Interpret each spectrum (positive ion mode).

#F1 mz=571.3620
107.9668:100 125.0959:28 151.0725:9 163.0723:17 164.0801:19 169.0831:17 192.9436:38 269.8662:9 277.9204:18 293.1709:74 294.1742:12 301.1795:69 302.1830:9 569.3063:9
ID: Unassigned. Eluted at 19.0 min.

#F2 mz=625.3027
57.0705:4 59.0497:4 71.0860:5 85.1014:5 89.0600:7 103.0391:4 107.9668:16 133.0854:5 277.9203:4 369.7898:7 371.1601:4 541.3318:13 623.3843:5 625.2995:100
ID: By mass alone: 103.0391 C4H7O3+, 89.0600 C4H9O2+, 85.1014 C6H13+, 71.0860 C5H11+, 59.0497 C3H7O+, 57.0705 C4H9+. Possible markers: 89.0600 (polyethylene glycol unit). Eluted at 18.9 min.

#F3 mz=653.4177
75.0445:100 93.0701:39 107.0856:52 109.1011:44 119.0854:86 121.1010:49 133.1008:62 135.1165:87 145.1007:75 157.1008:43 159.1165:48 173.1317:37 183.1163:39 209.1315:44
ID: By mass alone: 135.1165 C10H15+, 133.1008 C10H13+, 121.1010 C9H13+, 119.0854 C9H11+, 109.1011 C8H13+, 107.0856 C8H11+, 93.0701 C7H9+, 75.0445 C3H7O2+. Eluted at 17.8 min.

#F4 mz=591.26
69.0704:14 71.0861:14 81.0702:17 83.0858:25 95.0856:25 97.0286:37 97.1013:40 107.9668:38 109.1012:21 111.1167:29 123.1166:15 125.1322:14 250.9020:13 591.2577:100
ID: By mass alone: 125.1322 C9H17+, 123.1166 C9H15+, 111.1167 C8H15+, 109.1012 C8H13+, 97.1013 C7H13+, 97.0286 C5H5O2+, 95.0856 C7H11+, 83.0858 C6H11+, 81.0702 C6H9+, 71.0861 C5H11+, 69.0704 C5H9+. Eluted at 18.2 min.

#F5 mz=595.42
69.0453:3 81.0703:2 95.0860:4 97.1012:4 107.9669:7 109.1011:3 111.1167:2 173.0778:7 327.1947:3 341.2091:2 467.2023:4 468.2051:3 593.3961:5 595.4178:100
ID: By mass alone: 111.1167 C8H15+, 109.1011 C8H13+, 97.1012 C7H13+, 95.0860 C7H11+, 81.0703 C6H9+, 69.0453 C3H5N2+. Eluted at 18.9 min.

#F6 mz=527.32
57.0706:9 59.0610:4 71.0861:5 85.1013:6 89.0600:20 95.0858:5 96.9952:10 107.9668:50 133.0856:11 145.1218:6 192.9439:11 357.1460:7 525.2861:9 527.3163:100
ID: By mass alone: 95.0858 C7H11+, 89.0600 C4H9O2+, 85.1013 C6H13+, 71.0861 C5H11+, 59.0610 C2H7N2+, 57.0706 C4H9+. Possible markers: 89.0600 (polyethylene glycol unit). Eluted at 18.1 min.

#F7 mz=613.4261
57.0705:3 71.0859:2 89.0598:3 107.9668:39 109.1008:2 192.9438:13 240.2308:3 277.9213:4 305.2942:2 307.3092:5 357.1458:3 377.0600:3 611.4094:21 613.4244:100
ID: By mass alone: 109.1008 C8H13+, 89.0598 C4H9O2+, 71.0859 C5H11+, 57.0705 C4H9+. Eluted at 18.4 min.

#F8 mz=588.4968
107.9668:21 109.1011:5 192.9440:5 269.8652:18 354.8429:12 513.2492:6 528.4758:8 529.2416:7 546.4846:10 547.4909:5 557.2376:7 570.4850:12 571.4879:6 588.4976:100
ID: By mass alone: 109.1011 C8H13+. Eluted at 19.2 min.

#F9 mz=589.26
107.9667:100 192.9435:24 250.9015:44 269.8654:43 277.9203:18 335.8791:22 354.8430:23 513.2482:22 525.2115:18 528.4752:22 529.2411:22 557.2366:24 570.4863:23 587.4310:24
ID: No confident match or formula. Eluted at 19.2 min.

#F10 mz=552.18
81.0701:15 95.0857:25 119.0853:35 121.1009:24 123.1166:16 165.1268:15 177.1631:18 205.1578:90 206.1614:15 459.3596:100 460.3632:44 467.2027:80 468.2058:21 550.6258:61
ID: By mass alone: 123.1166 C9H15+, 121.1009 C9H13+, 119.0853 C9H11+, 95.0857 C7H11+, 81.0701 C6H9+. Eluted at 19.3 min.

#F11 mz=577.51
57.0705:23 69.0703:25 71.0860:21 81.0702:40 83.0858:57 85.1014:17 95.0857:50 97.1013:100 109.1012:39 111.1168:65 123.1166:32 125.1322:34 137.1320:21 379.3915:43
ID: By mass alone: 125.1322 C9H17+, 123.1166 C9H15+, 111.1168 C8H15+, 109.1012 C8H13+, 97.1013 C7H13+, 95.0857 C7H11+, 85.1014 C6H13+, 83.0858 C6H11+, 81.0702 C6H9+, 71.0860 C5H11+, 69.0703 C5H9+, 57.0705 C4H9+. Eluted at 17.5 min.

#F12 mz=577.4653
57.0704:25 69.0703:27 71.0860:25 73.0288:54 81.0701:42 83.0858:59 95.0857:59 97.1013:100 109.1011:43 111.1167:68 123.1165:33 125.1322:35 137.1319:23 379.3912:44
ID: By mass alone: 125.1322 C9H17+, 123.1165 C9H15+, 111.1167 C8H15+, 109.1011 C8H13+, 97.1013 C7H13+, 95.0857 C7H11+, 83.0858 C6H11+, 81.0701 C6H9+, 73.0288 C3H5O2+, 71.0860 C5H11+, 69.0703 C5H9+, 57.0704 C4H9+. Eluted at 19.1 min.

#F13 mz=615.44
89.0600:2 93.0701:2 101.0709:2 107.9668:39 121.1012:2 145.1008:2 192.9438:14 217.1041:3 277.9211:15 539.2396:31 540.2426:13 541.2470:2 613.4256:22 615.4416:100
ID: By mass alone: 101.0709 C4H9N2O+, 89.0600 C4H9O2+. Eluted at 17.9 min.

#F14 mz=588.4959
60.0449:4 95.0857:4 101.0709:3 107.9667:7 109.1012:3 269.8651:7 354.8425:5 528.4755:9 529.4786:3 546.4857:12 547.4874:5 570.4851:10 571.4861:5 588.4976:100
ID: By mass alone: 109.1012 C8H13+, 101.0709 C4H9N2O+, 95.0857 C7H11+, 60.0449 C2H6NO+. Eluted at 18.7 min.

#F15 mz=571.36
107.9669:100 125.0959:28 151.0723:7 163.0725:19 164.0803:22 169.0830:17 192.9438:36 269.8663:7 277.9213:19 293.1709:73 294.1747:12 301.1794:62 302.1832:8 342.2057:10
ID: Not annotated. Eluted at 18.5 min.

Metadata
Organism: Nostoc punctiforme
Instrument: Q Exactive
Preparation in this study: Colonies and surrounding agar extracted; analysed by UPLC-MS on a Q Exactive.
Sample metadata: extract: colony and surrounding agar; genotype: pks2 knockout; strain: ATCC 29133 (PCC 73102)
Dataset: Nostoc punctiforme ATCC 29133
Accession: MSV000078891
